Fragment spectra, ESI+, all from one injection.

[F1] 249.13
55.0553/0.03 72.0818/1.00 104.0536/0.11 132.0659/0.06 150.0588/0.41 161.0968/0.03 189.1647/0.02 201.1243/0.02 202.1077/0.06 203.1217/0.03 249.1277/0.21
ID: No confident match or formula. Eluted at 342 s.

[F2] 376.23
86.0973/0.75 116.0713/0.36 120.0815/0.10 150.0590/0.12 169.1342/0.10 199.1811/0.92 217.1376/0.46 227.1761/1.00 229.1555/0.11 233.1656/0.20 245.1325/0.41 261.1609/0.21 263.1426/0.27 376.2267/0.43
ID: Fragments with one fitting formula: 169.1342 C9H17N2O+, 120.0815 C8H10N+, 116.0713 C5H10NO2+, 86.0973 C5H12N+. Eluted at 149 s.

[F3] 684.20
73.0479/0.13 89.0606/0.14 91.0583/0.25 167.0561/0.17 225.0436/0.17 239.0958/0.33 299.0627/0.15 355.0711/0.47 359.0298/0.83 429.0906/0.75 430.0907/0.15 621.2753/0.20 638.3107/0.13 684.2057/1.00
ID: Reads as siloxane background ion. Estimated probability 0.95. Eluted at 70 s.

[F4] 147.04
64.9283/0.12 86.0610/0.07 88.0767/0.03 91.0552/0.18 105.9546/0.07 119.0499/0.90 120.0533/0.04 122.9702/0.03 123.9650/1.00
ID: Unknown. Eluted at 145 s.

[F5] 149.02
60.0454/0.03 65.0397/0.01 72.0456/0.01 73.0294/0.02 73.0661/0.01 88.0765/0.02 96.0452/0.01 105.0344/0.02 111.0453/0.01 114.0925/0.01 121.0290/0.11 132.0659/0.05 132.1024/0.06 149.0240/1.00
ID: Fragments with one fitting formula: 73.0294 C3H5O2+. Eluted at 402 s.

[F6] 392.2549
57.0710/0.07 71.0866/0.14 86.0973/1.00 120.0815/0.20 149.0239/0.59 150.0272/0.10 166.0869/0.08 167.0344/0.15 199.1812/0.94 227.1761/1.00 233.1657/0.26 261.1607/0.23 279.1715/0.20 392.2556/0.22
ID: Fragments with one fitting formula: 120.0815 C8H10N+, 86.0973 C5H12N+, 71.0866 C5H11+. Eluted at 148 s.

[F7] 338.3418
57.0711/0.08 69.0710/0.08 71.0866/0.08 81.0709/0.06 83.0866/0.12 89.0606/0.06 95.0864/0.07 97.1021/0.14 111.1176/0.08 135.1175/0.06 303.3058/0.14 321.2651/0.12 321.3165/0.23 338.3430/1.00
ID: Fragments with one fitting formula: 135.1175 C10H15+, 111.1176 C8H15+, 97.1021 C7H13+, 95.0864 C7H11+, 89.0606 C4H9O2+, 83.0866 C6H11+, 81.0709 C6H9+, 71.0866 C5H11+. Eluted at 73 s.

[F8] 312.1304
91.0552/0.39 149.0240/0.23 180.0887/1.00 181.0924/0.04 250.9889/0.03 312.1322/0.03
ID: Fragments with one fitting formula: 91.0552 C7H7+. Eluted at 263 s.

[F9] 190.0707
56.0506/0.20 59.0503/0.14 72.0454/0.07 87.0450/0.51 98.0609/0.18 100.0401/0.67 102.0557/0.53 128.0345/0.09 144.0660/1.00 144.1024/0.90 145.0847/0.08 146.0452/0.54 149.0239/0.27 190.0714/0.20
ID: Fragments with one fitting formula: 144.0660 C6H10NO3+, 128.0345 C5H6NO3+, 102.0557 C4H8NO2+, 100.0401 C4H6NO2+, 98.0609 C5H8NO+, 87.0450 C4H7O2+, 72.0454 C3H6NO+. Eluted at 181 s.

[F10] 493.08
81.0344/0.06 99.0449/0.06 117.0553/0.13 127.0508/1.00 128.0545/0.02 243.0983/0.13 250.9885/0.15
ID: Fragments with one fitting formula: 127.0508 C5H7N2O2+, 117.0553 C5H9O3+, 99.0449 C5H7O2+, 81.0344 C5H5O+. Eluted at 153 s.

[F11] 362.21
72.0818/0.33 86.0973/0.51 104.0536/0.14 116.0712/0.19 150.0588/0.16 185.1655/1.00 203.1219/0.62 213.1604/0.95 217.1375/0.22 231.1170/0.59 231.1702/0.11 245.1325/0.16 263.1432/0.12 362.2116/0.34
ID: Fragments with one fitting formula: 116.0712 C5H10NO2+, 86.0973 C5H12N+, 72.0818 C4H10N+. Eluted at 149 s.

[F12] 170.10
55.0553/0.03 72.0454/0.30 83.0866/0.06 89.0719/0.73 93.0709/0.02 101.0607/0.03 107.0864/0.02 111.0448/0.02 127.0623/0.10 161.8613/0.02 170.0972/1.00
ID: Fragments with one fitting formula: 83.0866 C6H11+. Eluted at 33 s.

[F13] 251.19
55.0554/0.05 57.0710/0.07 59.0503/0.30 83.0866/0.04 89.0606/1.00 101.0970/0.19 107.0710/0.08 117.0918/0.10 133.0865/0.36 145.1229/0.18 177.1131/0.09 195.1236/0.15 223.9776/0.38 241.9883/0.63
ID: Fragments with one fitting formula: 101.0970 C6H13O+. Eluted at 79 s.

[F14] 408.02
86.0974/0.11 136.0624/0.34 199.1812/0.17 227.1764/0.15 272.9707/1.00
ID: Fragments with one fitting formula: 136.0624 C5H6N5+, 86.0974 C5H12N+. Eluted at 260 s.

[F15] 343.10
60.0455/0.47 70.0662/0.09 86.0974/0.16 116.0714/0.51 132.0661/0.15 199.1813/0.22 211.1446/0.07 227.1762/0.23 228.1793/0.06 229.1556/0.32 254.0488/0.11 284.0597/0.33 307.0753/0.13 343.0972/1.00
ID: Fragments with one fitting formula: 132.0661 C5H10NO3+, 116.0714 C5H10NO2+, 86.0974 C5H12N+, 70.0662 C4H8N+. Eluted at 258 s.

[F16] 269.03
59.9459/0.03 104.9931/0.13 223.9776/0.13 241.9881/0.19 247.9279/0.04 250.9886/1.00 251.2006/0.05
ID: Reads as inorganic or metal-containing ion. Estimated probability 0.80. Eluted at 65 s.

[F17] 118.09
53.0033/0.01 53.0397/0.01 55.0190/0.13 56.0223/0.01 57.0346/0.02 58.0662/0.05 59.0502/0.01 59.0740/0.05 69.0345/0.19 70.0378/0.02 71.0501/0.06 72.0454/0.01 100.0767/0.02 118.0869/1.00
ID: Unassigned. Eluted at 173 s.

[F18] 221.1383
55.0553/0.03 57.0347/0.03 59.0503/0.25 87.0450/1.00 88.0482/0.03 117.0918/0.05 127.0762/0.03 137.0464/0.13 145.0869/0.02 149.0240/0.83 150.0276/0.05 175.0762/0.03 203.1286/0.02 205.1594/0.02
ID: Fragments with one fitting formula: 137.0464 C5H5N4O+, 87.0450 C4H7O2+. Eluted at 143 s.

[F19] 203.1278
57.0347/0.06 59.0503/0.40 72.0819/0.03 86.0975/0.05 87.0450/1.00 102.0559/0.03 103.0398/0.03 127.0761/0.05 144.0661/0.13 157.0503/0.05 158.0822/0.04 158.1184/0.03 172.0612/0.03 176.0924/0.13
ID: Fragments with one fitting formula: 144.0661 C6H10NO3+, 127.0761 C7H11O2+, 87.0450 C4H7O2+, 86.0975 C5H12N+. Eluted at 143 s.

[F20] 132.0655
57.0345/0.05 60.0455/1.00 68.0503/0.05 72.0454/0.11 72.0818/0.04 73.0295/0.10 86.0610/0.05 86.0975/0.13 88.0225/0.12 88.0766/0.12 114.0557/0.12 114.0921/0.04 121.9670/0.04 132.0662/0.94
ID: Fragments with one fitting formula: 114.0557 C5H8NO2+, 88.0766 C4H10NO+, 86.0610 C4H8NO+, 72.0454 C3H6NO+, 68.0503 C4H6N+. Eluted at 275 s.

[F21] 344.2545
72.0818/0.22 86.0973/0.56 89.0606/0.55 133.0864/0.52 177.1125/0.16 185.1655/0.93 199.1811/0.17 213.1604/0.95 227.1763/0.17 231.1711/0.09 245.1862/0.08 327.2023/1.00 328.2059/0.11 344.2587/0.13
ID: Fragments with one fitting formula: 133.0864 C6H13O3+, 89.0606 C4H9O2+, 86.0973 C5H12N+, 72.0818 C4H10N+. Eluted at 108 s.

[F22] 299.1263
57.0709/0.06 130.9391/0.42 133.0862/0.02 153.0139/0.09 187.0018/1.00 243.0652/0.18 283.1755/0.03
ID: No annotation. Eluted at 65 s.

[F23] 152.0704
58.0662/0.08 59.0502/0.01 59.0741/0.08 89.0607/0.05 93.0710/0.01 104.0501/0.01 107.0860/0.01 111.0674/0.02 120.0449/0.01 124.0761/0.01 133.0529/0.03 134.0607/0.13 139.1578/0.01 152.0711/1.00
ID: Fragments with one fitting formula: 104.0501 C7H6N+, 89.0607 C4H9O2+. Eluted at 222 s.

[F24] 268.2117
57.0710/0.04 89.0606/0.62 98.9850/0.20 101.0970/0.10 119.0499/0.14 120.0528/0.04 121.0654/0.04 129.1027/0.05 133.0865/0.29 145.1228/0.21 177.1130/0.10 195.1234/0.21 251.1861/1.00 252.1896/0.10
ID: Unknown. Eluted at 80 s.

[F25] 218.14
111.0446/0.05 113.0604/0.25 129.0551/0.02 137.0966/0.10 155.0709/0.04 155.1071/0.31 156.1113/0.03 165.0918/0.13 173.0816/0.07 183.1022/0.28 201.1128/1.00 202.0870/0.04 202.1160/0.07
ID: Fragments with one fitting formula: 113.0604 C6H9O2+. Eluted at 120 s.

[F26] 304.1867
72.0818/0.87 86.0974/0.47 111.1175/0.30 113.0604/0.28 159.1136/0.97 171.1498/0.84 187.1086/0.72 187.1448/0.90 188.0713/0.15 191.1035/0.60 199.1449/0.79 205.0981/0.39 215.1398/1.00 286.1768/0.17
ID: Fragments with one fitting formula: 159.1136 C7H15N2O2+, 113.0604 C6H9O2+, 111.1175 C8H15+, 86.0974 C5H12N+, 72.0818 C4H10N+. Eluted at 403 s.

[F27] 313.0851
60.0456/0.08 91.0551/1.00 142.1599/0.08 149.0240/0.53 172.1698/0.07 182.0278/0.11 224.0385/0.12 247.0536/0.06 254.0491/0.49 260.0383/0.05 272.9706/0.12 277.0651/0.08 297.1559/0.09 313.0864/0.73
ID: Fragments with one fitting formula: 91.0551 C7H7+. Eluted at 206 s.

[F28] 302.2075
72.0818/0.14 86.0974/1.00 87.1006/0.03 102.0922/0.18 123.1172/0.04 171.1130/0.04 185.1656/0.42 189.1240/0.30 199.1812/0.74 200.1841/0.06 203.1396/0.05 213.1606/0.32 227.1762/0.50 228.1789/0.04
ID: Fragments with one fitting formula: 102.0922 C5H12NO+, 86.0974 C5H12N+, 72.0818 C4H10N+. Eluted at 270 s.

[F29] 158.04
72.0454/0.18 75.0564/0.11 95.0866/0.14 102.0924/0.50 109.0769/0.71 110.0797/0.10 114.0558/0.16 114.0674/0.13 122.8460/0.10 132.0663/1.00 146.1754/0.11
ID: Fragments with one fitting formula: 72.0454 C3H6NO+. Eluted at 259 s.

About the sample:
Sample origin: Avena barbata
Mass spectrometer: Q Exactive
Preparation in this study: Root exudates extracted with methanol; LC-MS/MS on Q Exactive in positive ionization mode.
Time: 9 weeks
Setting: hydroponic culture
Method: positive mode, MS/MS, Q Exactive
Extract: methanol
Material: root exudate
Data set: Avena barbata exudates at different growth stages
Keywords: Plant exudates, LCMS, Avena
